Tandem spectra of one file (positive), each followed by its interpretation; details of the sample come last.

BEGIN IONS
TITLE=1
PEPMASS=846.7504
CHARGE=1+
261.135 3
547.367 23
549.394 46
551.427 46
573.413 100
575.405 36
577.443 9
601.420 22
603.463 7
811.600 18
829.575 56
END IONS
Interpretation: Best ion formula, uncertain: C53H100NO6+. Some main peaks are unassigned, so the spectrum may be mixed. Retention 1629 s.

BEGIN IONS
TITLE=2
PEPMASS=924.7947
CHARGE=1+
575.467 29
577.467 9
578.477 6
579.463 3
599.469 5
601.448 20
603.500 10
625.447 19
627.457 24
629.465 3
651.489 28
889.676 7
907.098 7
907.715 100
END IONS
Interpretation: Best ion formula, uncertain: C59H106NO6+. Some main peaks are unassigned, so the spectrum may be mixed. Retention 1635 s.

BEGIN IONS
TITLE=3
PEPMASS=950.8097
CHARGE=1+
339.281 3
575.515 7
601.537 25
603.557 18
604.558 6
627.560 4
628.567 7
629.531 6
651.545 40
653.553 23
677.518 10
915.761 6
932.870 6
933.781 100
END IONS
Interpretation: Best ion formula, uncertain: C61H108NO6+. Retention 1638 s.

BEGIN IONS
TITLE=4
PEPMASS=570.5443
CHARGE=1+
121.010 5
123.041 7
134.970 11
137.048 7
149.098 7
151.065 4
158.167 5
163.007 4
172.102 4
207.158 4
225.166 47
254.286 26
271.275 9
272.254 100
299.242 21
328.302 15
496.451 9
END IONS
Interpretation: Best ion formula, uncertain: C35H72NO4+. A better scan would help confirm this. Retention 1644 s.

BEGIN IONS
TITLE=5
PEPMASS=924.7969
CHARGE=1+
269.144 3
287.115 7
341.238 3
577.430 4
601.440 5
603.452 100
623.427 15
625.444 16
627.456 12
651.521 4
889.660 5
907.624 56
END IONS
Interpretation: Best ion formula, uncertain: C59H106NO6+. Retention 1645 s.

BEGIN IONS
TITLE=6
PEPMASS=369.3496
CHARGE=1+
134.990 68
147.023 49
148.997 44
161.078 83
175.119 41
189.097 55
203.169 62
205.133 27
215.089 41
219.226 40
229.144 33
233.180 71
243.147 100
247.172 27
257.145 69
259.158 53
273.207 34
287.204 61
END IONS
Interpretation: Ion formula C27H45+; adduct and structure open. A better scan would help confirm this. Some main peaks are unassigned, so the spectrum may be mixed. Retention 1648 s.

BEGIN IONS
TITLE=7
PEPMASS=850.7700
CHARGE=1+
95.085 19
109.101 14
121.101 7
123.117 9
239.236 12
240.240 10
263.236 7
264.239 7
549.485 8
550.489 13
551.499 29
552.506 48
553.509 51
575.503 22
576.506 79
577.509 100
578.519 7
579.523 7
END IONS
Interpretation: Best ion formula, uncertain: C53H102NO6+. What was isolated is the M+2 isotope of that ion. Retention 1650 s.

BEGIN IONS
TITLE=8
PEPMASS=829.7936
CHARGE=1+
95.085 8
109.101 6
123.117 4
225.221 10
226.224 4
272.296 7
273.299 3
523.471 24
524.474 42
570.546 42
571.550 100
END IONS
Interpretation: Low-mass fragments fit 109.101 C8H13+, 95.085 C7H11+. Retention 1651 s.

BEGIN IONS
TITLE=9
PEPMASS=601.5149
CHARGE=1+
93.070 14 C7H9+
95.085 57 C7H11+
97.101 18 C7H13+
107.085 15 C8H11+
109.101 40 C8H13+
111.117 9 C8H15+
121.101 32 C9H13+
123.117 22 C9H15+
133.101 9 C10H13+
135.117 29 C10H15+
137.132 12 C10H17+
149.132 17 C11H17+
163.148 10 C12H19+
247.242 9 C18H31+
263.237 24 C18H31O+
265.252 17 C18H33O+
545.492 10 C36H65O3+ loss of C3H4O
601.518 100 C39H69O4+ precursor
END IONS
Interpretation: C39H69O4+; most likely C39H70O5 as [M+H-H2O]+. No structure assigned. Retention 1652 s.

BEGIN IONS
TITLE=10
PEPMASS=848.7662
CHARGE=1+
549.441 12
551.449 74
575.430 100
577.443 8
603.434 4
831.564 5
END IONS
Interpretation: Ion formula C53H102NO6+; adduct and structure open. A better scan would help confirm this. Some main peaks are unassigned, so the spectrum may be mixed. Retention 1654 s.

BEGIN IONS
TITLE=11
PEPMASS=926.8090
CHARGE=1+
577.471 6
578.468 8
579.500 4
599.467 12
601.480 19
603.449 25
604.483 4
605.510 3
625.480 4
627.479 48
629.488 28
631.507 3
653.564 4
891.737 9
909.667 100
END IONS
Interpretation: Best ion formula, uncertain: C59H108NO6+. A better scan would help confirm this. Some main peaks are unassigned, so the spectrum may be mixed. Retention 1654 s.

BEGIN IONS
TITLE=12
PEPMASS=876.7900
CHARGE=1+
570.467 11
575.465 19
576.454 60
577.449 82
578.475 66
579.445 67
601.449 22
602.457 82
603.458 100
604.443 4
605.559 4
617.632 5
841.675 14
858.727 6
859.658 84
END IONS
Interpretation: Best ion formula, uncertain: C55H104NO6+. What was isolated is the M+2 isotope of that ion. Retention 1656 s.

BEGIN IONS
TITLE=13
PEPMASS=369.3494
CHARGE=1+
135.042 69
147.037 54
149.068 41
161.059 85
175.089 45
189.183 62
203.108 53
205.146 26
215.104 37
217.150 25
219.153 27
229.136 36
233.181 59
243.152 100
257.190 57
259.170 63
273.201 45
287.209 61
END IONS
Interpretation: Ion formula C27H45+; adduct and structure open. A better scan would help confirm this. Some main peaks are unassigned, so the spectrum may be mixed. Retention 1656 s.

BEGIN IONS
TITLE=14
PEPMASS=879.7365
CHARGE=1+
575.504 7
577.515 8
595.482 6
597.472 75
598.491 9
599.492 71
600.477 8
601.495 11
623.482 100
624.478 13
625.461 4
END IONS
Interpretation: Best ion formula, uncertain: C55H100NaO6+. A better scan would help confirm this. Retention 1658 s.

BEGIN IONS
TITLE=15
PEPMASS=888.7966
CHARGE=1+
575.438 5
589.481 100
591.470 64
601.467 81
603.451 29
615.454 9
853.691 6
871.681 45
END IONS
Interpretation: Best ion formula, uncertain: C56H106NO6+. A better scan would help confirm this. Some main peaks are unassigned, so the spectrum may be mixed. Retention 1659 s.

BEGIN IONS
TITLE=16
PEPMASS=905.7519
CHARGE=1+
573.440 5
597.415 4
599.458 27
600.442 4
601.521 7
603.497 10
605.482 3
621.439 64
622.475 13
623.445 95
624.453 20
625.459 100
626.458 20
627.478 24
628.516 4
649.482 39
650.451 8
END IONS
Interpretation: Best ion formula, uncertain: C59H101O6+. A better scan would help confirm this. Retention 1661 s.

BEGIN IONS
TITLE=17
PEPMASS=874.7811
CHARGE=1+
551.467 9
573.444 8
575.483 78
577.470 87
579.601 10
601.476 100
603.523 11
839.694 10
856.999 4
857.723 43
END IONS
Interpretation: Best ion formula, uncertain: C55H104NO6+. Some main peaks are unassigned, so the spectrum may be mixed. Retention 1663 s.

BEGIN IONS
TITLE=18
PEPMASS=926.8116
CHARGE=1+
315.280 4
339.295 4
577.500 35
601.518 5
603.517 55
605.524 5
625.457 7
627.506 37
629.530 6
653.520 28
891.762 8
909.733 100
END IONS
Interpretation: Best ion formula, uncertain: C59H108NO6+. Some main peaks are unassigned, so the spectrum may be mixed. Retention 1663 s.

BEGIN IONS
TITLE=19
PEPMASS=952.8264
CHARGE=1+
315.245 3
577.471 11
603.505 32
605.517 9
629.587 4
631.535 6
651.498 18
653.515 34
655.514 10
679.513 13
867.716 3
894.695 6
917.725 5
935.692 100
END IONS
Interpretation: Ion formula C61H110NO6+; adduct and structure open. A better scan would help confirm this. Some main peaks are unassigned, so the spectrum may be mixed. Retention 1664 s.

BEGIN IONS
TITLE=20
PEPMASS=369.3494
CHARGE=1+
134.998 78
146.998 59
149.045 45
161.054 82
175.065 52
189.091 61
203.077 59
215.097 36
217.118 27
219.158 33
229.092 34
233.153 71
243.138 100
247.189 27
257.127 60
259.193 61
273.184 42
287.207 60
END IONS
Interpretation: Ion formula C27H45+; adduct and structure open. A better scan would help confirm this. Some main peaks are unassigned, so the spectrum may be mixed. Retention 1665 s.

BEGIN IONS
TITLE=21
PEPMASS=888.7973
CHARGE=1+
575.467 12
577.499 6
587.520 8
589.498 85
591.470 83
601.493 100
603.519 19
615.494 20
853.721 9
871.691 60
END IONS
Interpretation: Best ion formula, uncertain: C56H106NO6+. Some main peaks are unassigned, so the spectrum may be mixed. Retention 1668 s.

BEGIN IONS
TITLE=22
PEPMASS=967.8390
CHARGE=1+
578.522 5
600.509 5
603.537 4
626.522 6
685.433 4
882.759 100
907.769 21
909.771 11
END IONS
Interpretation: Best ion formula, uncertain: C61H111N2O6+. This ion alone may not settle the call. Retention 1669 s.

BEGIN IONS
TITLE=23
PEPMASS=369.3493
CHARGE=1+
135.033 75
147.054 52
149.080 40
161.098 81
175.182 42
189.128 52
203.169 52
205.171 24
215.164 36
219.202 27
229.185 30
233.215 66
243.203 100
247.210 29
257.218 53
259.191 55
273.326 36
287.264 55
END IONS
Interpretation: Best ion formula, uncertain: C27H45+. A better scan would help confirm this. Some main peaks are unassigned, so the spectrum may be mixed. Retention 1675 s.

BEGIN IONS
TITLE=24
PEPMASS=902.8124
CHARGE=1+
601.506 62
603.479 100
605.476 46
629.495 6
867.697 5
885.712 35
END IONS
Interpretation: Ion formula C57H108NO6+; adduct and structure open. A better scan would help confirm this. Some main peaks are unassigned, so the spectrum may be mixed. Retention 1679 s.

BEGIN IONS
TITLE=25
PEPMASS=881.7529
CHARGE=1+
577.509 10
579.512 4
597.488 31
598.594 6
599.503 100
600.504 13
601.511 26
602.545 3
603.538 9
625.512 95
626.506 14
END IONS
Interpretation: Ion formula C55H102NaO6+; adduct and structure open. A better scan would help confirm this. Retention 1682 s.

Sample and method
Organism or sample type: Homo sapiens
Acquired on: LTQ Velos ETD
Study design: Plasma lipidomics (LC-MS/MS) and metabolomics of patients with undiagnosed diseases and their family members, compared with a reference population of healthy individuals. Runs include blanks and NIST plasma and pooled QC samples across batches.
Method: LC-MS/MS lipidomics, positive mode
Clinical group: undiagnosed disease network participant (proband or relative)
Material: blood plasma
Study: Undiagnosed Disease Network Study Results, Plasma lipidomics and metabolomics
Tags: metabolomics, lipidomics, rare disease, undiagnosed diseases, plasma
